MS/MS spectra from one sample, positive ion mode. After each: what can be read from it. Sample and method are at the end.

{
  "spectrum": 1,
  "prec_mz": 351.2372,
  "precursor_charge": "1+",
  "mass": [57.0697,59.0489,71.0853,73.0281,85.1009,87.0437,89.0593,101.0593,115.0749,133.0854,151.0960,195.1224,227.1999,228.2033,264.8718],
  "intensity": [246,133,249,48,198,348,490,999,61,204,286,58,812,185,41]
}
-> Ion C17H35O7+, likely [M+H]+ of C17H34O7; structure open. Estimated probability 0.88. RT 231 s.
Peaks: 57.0697 C4H9+ | 59.0489 C3H7O+ | 71.0853 C5H11+ | 73.0281 C3H5O2+ | 85.1009 C6H13+ | 87.0437 C4H7O2+ | 89.0593 C4H9O2+ | 101.0593 C5H9O2+ | 115.0749 C6H11O2+ | 133.0854 C6H13O3+ | 151.0960 C6H15O4+ | 195.1224 C8H19O5+ | 227.1999 C14H27O2+

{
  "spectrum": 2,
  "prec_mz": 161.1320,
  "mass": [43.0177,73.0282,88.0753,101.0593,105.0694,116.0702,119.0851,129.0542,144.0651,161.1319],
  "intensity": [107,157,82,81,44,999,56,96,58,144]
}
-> The ion is C12H17+. May be an in-source fragment. Some main peaks are unassigned, so the spectrum may be mixed. RT 231 s.

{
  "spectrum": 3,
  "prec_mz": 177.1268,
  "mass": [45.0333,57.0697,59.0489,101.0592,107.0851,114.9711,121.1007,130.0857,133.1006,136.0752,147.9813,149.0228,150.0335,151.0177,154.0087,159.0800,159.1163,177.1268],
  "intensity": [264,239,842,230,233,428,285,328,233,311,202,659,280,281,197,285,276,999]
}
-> Ion C12H17O+, likely [M+H]+ of C12H16O; structure open. RT 233 s.

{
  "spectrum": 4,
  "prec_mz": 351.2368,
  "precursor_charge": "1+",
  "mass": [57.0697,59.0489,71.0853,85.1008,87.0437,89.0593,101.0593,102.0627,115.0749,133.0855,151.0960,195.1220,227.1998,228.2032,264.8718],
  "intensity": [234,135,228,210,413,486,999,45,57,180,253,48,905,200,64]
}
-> Ion C17H35O7+, likely [M+H]+ of C17H34O7; structure open. Estimated probability 0.88. RT 234 s.
Peaks: 57.0697 C4H9+ | 59.0489 C3H7O+ | 71.0853 C5H11+ | 85.1008 C6H13+ | 87.0437 C4H7O2+ | 89.0593 C4H9O2+ | 101.0593 C5H9O2+ | 115.0749 C6H11O2+ | 133.0855 C6H13O3+ | 151.0960 C6H15O4+ | 195.1220 C8H19O5+ | 227.1998 C14H27O2+

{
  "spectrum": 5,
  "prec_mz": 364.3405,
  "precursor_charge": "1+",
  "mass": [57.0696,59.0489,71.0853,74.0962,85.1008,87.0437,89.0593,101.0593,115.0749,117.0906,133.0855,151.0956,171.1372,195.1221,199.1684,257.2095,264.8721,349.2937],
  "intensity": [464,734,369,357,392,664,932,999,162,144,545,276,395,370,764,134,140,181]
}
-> Ion formula probably C20H46NO4+. Estimated probability 0.51. RT 232 s.
Peaks: 57.0696 C4H9+ | 59.0489 C3H7O+ | 71.0853 C5H11+ | 85.1008 C6H13+ | 87.0437 C4H7O2+ | 101.0593 C5H9O2+ | 115.0749 C6H11O2+ | 117.0906 C6H13O2+ | 151.0956 C6H15O4+ | 171.1372 C10H19O2+ | 199.1684 C12H23O2+

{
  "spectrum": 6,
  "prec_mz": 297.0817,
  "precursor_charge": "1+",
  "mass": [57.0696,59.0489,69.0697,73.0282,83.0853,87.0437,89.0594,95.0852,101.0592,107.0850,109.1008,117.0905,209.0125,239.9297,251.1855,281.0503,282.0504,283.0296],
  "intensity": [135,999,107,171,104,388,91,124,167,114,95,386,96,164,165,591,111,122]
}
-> Fragments with one fitting formula: 101.0592 C5H9O2+, 95.0852 C7H11+, 89.0594 C4H9O2+, 87.0437 C4H7O2+, 83.0853 C6H11+, 73.0282 C3H5O2+, 69.0697 C5H9+, 59.0489 C3H7O+, 57.0696 C4H9+. RT 232 s.

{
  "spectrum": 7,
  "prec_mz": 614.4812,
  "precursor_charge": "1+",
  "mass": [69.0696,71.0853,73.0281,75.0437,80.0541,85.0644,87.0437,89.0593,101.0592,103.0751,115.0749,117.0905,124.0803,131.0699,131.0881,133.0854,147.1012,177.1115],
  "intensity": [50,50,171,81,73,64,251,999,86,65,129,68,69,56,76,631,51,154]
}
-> Ion C31H68NO10+, likely [M+NH4]+ of C31H64O10; structure open. Likely class: Organooxygen compounds. Estimated probability 0.74. RT 231 s.
Peaks: 69.0696 C5H9+ | 71.0853 C5H11+ | 73.0281 C3H5O2+ | 75.0437 C3H7O2+ | 85.0644 C5H9O+ | 87.0437 C4H7O2+ | 89.0593 C4H9O2+ | 101.0592 C5H9O2+ | 103.0751 C5H11O2+ | 115.0749 C6H11O2+ | 117.0905 C6H13O2+ | 131.0699 C6H11O3+ | 133.0854 C6H13O3+ | 147.1012 C7H15O3+ | 177.1115 C8H17O4+
Possible structures for C31H64O10 [M+NH4]+ (probability): CCCCCCCCCCCCCOCCOCCOCCOCCOCCOCCOCCOCCOCCO 0.32 | not listed 0.68

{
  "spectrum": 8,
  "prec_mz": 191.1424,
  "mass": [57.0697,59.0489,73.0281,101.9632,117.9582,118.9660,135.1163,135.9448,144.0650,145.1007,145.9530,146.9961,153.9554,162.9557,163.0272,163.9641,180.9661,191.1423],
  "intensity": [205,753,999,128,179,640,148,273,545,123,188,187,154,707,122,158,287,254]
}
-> Ion formula probably C13H19O+. Some main peaks are unassigned, so the spectrum may be mixed. RT 234 s.

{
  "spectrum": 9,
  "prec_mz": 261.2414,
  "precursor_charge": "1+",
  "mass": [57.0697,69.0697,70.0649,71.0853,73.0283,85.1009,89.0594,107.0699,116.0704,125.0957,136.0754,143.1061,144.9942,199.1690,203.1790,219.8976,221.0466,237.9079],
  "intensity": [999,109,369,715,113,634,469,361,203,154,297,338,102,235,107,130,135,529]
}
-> Fragments with one fitting formula: 107.0699 C4H11O3+, 89.0594 C4H9O2+, 85.1009 C6H13+, 71.0853 C5H11+, 57.0697 C4H9+. Possible markers: 89.0594 (polyethylene glycol unit). RT 229 s.

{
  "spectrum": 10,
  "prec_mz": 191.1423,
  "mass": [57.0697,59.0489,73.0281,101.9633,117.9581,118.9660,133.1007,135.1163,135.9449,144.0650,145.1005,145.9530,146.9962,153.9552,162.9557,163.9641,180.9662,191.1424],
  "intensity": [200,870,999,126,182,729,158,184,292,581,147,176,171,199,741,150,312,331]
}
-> Ion formula probably C13H19O+. Some main peaks are unassigned, so the spectrum may be mixed. RT 233 s.

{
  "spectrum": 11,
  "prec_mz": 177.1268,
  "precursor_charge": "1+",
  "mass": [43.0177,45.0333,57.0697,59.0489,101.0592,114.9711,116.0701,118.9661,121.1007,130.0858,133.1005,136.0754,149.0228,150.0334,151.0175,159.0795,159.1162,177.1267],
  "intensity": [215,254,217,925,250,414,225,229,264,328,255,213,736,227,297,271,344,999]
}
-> Ion C12H17O+, likely [M+H]+ of C12H16O; structure open. RT 232 s.

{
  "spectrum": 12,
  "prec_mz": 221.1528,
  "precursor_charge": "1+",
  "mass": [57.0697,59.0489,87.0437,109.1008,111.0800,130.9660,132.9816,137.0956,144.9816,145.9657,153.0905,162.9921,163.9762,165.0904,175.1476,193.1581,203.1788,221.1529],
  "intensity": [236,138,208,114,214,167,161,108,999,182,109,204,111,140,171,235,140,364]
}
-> Ion C14H21O2+, likely [M+H]+ of C14H20O2; structure open. RT 228 s.

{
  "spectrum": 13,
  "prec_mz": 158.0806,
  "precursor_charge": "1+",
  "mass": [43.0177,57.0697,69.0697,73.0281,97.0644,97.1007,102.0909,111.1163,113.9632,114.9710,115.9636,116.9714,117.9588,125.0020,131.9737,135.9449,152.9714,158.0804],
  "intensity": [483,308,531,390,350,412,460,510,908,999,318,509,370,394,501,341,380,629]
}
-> Ion formula probably C7H12NO3+. This spectrum alone may not be enough to confirm it. RT 234 s.

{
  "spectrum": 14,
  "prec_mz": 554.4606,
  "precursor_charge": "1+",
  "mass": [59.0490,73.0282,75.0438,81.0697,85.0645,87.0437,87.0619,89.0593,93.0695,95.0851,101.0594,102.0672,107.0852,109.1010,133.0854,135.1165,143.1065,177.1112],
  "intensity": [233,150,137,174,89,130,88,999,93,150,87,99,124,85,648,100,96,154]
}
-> Fragments with one fitting formula: 143.1065 C8H15O2+, 135.1165 C10H15+, 133.0854 C6H13O3+, 109.1010 C8H13+, 107.0852 C8H11+, 101.0594 C5H9O2+, 95.0851 C7H11+, 93.0695 C7H9+, 89.0593 C4H9O2+, 87.0437 C4H7O2+, 85.0645 C5H9O+, 81.0697 C6H9+, 75.0438 C3H7O2+, 73.0282 C3H5O2+, 59.0490 C3H7O+. Possible markers: 133.0854 (polyethylene glycol unit), 89.0593 (polyethylene glycol unit). RT 230 s.

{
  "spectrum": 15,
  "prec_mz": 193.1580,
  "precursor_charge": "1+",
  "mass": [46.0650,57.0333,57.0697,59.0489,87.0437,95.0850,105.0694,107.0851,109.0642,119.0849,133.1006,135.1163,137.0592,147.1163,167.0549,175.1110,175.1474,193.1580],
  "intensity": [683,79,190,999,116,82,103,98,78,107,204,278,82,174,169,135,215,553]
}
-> Ion C13H21O+, likely [M+H]+ of C13H20O; structure open. Estimated probability 0.80. RT 227 s.
Peaks: 57.0333 C3H5O+ | 57.0697 C4H9+ | 59.0489 C3H7O+ | 95.0850 C7H11+ (C6H10O lost) | 105.0694 C8H9+ (C5H12O lost) | 107.0851 C8H11+ (C5H10O lost) | 109.0642 C7H9O+ (C6H12 lost) | 119.0849 C9H11+ (C4H10O lost) | 133.1006 C10H13+ (C3H8O lost) | 135.1163 C10H15+ (C3H6O lost) | 147.1163 C11H15+ (C2H6O lost) | 175.1474 C13H19+ (H2O lost) | 193.1580 C13H21O+ precursor

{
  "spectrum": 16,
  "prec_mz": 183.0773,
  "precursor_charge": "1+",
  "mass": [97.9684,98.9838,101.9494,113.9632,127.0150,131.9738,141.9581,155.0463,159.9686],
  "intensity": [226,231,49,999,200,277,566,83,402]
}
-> Ion formula probably C6H16O4P+. Some main peaks are unassigned, so the spectrum may be mixed. RT 234 s.

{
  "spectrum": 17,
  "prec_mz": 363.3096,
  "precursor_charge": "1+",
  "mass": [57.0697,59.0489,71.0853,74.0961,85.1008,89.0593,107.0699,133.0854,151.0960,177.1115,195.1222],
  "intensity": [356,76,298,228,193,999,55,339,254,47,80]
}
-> Tentatively 2-[2-[2-[2-(5-methylundecoxy)ethoxy]ethoxy]ethoxy]ethanol, CCCCCCC(C)CCCCOCCOCCOCCOCCO or a related isomer (C20H42O5, [M+H]+). Estimated probability 0.52. RT 228 s.
Peaks: 57.0697 C4H9+ | 59.0489 C3H7O+ | 71.0853 C5H11+ | 85.1008 C6H13+ | 107.0699 C4H11O3+ | 151.0960 C6H15O4+ | 195.1222 C8H19O5+
Possible structures for C20H42O5 [M+H]+ (probability): 3,6,9,12-Tetraoxatetracosan-1-ol, CCCCCCCCCCCCOCCOCCOCCOCCO 0.30 | 2-[2-[2-[2-(3-methylundecoxy)ethoxy]ethoxy]ethoxy]ethanol, CCCCCCCCC(C)CCOCCOCCOCCOCCO 0.07 | 2-[2-[2-[2-(5-methylundecoxy)ethoxy]ethoxy]ethoxy]ethanol, CCCCCCC(C)CCCCOCCOCCOCCOCCO 0.06 | 2-[2-[2-[2-(4-methylundecoxy)ethoxy]ethoxy]ethoxy]ethanol, CCCCCCCC(C)CCCOCCOCCOCCOCCO 0.03 | not listed 0.54

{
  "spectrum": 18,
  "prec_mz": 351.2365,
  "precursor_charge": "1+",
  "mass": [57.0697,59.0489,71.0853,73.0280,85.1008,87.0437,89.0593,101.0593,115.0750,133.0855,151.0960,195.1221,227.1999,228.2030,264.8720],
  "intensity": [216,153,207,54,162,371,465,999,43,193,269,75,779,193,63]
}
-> Ion C17H35O7+, likely [M+H]+ of C17H34O7; structure open. Estimated probability 0.89. RT 232 s.
Peaks: 57.0697 C4H9+ | 59.0489 C3H7O+ | 71.0853 C5H11+ | 73.0280 C3H5O2+ | 85.1008 C6H13+ | 87.0437 C4H7O2+ | 89.0593 C4H9O2+ | 101.0593 C5H9O2+ | 115.0750 C6H11O2+ | 133.0855 C6H13O3+ | 151.0960 C6H15O4+ | 195.1221 C8H19O5+ | 227.1999 C14H27O2+

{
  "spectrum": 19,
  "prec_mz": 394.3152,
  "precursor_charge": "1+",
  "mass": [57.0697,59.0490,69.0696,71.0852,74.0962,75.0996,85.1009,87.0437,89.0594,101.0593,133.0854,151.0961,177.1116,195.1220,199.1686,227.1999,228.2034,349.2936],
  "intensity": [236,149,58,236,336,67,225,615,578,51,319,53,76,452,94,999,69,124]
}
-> Ion formula probably C20H44NO6+. Estimated probability 0.84. RT 228 s.
Peaks: 57.0697 C4H9+ | 59.0490 C3H7O+ | 69.0696 C5H9+ | 71.0852 C5H11+ | 85.1009 C6H13+ | 87.0437 C4H7O2+ | 89.0594 C4H9O2+ | 101.0593 C5H9O2+ | 133.0854 C6H13O3+ | 151.0961 C6H15O4+ | 177.1116 C8H17O4+ | 195.1220 C8H19O5+ | 199.1686 C12H23O2+ | 349.2936 C19H41O5+ (CH3NO lost)

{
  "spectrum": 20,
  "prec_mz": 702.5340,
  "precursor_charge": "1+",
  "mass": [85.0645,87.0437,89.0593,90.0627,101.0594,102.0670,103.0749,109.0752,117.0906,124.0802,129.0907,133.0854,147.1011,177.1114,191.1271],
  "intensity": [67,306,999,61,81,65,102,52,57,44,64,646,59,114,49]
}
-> Tentatively CCCCCCCCCCCCCOCCOCCOCCOCCOCCOCCOCCOCCOCCOCCOCCO or a related isomer (C35H72O12, [M+NH4]+). Likely class: Organooxygen compounds. Estimated probability 0.56. RT 231 s.
Peaks: 85.0645 C5H9O+ | 87.0437 C4H7O2+ | 89.0593 C4H9O2+ | 101.0594 C5H9O2+ | 103.0749 C5H11O2+ | 117.0906 C6H13O2+ | 129.0907 C7H13O2+ | 133.0854 C6H13O3+ | 147.1011 C7H15O3+ | 177.1114 C8H17O4+ | 191.1271 C9H19O4+
Possible structures for C35H72O12 [M+NH4]+ (probability): CCCCCCCCCCCCCOCCOCCOCCOCCOCCOCCOCCOCCOCCOCCOCCO 0.56 | not listed 0.44

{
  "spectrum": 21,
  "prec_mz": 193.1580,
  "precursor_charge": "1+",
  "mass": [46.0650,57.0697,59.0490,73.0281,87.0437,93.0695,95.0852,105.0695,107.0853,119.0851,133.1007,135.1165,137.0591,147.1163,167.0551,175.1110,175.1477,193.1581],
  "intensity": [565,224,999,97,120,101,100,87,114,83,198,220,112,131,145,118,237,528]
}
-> Ion C13H21O+, likely [M+H]+ of C13H20O; structure open. Estimated probability 0.80. RT 228 s.
Peaks: 57.0697 C4H9+ | 59.0490 C3H7O+ | 93.0695 C7H9+ | 95.0852 C7H11+ (C6H10O lost) | 105.0695 C8H9+ (C5H12O lost) | 107.0853 C8H11+ (C5H10O lost) | 119.0851 C9H11+ (C4H10O lost) | 133.1007 C10H13+ (C3H8O lost) | 135.1165 C10H15+ (C3H6O lost) | 147.1163 C11H15+ (C2H6O lost) | 175.1477 C13H19+ (H2O lost) | 193.1581 C13H21O+ precursor

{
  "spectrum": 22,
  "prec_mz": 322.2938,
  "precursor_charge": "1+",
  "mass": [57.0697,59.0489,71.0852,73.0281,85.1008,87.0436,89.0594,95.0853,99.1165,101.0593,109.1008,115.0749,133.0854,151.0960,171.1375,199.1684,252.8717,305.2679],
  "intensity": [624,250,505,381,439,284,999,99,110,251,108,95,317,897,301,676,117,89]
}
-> Tentatively 2-[2-(2-undecoxyethoxy)ethoxy]ethanol, CCCCCCCCCCCOCCOCCOCCO or a related isomer (C17H36O4, [M+NH4]+). Estimated probability 0.50. RT 230 s.
Peaks: 57.0697 C4H9+ | 59.0489 C3H7O+ | 71.0852 C5H11+ | 73.0281 C3H5O2+ | 85.1008 C6H13+ | 87.0436 C4H7O2+ | 95.0853 C7H11+ | 99.1165 C7H15+ | 101.0593 C5H9O2+ | 109.1008 C8H13+ | 115.0749 C6H11O2+ | 151.0960 C6H15O4+ | 171.1375 C10H19O2+ | 305.2679 C17H37O4+ (NH3 lost)

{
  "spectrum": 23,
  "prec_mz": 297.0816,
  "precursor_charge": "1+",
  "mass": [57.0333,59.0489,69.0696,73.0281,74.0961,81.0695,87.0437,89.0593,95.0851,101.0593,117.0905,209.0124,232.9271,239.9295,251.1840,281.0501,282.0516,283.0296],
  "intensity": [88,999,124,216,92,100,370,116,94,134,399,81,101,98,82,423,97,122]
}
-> Fragments with one fitting formula: 101.0593 C5H9O2+, 95.0851 C7H11+, 89.0593 C4H9O2+, 87.0437 C4H7O2+, 81.0695 C6H9+, 74.0961 C4H12N+, 73.0281 C3H5O2+, 69.0696 C5H9+, 59.0489 C3H7O+, 57.0333 C3H5O+. RT 234 s.

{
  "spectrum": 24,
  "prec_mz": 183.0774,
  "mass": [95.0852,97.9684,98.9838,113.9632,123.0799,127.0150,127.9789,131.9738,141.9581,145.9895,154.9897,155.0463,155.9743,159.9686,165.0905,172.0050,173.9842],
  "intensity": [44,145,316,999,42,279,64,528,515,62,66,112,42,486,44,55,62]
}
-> Ion formula probably C6H16O4P+. Some main peaks are unassigned, so the spectrum may be mixed. RT 233 s.

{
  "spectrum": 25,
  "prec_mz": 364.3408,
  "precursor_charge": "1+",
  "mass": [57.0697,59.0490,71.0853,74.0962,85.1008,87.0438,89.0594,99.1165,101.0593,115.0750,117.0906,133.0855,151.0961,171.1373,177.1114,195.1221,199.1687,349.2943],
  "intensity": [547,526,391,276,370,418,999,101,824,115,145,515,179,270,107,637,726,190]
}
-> Ion formula probably C20H46NO4+. Estimated probability 0.51. RT 229 s.
Peaks: 57.0697 C4H9+ | 59.0490 C3H7O+ | 71.0853 C5H11+ | 85.1008 C6H13+ | 87.0438 C4H7O2+ | 99.1165 C7H15+ | 101.0593 C5H9O2+ | 115.0750 C6H11O2+ | 117.0906 C6H13O2+ | 151.0961 C6H15O4+ | 171.1373 C10H19O2+ | 199.1687 C12H23O2+

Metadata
Organism: Archangium primigenium
MS platform: Orbitrap Fusion
Method: Orbitrap Fusion
Title: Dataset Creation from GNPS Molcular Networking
Keywords: Archangium
MassIVE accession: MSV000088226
